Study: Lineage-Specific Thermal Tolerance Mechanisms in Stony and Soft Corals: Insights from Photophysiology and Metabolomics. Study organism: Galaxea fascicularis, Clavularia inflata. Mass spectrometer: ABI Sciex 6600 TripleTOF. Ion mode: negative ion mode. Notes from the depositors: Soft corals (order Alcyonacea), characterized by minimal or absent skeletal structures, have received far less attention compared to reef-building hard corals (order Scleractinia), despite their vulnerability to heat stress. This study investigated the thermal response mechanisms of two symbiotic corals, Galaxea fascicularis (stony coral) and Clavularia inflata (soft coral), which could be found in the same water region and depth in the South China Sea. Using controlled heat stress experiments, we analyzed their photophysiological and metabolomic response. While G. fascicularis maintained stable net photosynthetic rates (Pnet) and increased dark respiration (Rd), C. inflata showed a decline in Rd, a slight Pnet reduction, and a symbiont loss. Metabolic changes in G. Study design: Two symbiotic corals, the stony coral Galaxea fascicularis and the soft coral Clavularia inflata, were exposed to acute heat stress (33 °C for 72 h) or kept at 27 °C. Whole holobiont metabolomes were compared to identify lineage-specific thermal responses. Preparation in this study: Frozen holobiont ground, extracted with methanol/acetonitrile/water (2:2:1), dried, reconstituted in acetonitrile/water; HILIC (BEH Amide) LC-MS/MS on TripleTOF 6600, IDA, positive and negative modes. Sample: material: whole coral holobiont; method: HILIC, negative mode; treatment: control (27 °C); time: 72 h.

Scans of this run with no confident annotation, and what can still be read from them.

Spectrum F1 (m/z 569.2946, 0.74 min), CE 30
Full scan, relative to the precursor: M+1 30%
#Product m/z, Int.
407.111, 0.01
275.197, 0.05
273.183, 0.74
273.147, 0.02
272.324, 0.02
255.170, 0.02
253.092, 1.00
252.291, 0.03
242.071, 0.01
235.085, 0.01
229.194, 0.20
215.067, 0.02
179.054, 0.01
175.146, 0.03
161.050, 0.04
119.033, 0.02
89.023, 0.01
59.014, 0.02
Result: Tentatively the lipid MGMG 18:5 (C27H42O9, [M+CH3COO]-).
Peak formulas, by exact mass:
  273.183: C18H25O2-
  253.092: C9H17O8-
  229.194: C17H25-

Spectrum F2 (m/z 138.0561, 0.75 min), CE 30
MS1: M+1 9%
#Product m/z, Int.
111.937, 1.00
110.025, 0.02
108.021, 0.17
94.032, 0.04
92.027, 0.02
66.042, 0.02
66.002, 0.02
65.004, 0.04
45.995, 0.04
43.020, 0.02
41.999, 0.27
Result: Ion formula probably C7H8NO2-. A better scan would help confirm this. Some main peaks are unassigned, so the spectrum may be mixed.

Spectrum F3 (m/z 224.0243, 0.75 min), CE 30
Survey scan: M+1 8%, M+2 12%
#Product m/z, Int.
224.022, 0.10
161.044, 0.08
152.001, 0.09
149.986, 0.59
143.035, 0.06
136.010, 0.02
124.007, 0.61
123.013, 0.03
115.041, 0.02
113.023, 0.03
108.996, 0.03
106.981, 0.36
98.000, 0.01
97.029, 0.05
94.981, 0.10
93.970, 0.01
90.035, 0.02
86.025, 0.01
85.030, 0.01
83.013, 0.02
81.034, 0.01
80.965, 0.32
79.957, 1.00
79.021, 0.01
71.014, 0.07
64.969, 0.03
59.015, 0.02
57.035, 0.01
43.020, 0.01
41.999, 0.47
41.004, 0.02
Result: Ion formula C6H10NO6S-; adduct and structure open. A better scan would help confirm this.
Peak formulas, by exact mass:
  224.022: precursor
  161.044: C6H9O5- (HNOS lost)
  152.001: C3H6NO4S- (C3H4O2 lost)
  149.986: C3H4NO4S- (C3H6O2 lost)
  143.035: C6H7O4- (H3NO2S lost)
  124.007: C2H6NO3S- (C4H4O3 lost)
  106.981: C2H3O3S- (C4H7NO3 lost)
  97.029: C5H5O2- (CH5NO4S lost)
  94.981: CH3O3S- (C5H7NO3 lost)
  80.965: HO3S- (C6H9NO3 lost)
  71.014: C3H3O2- (C3H7NO4S lost)
  41.999: CNO- (C5H10O5S lost)
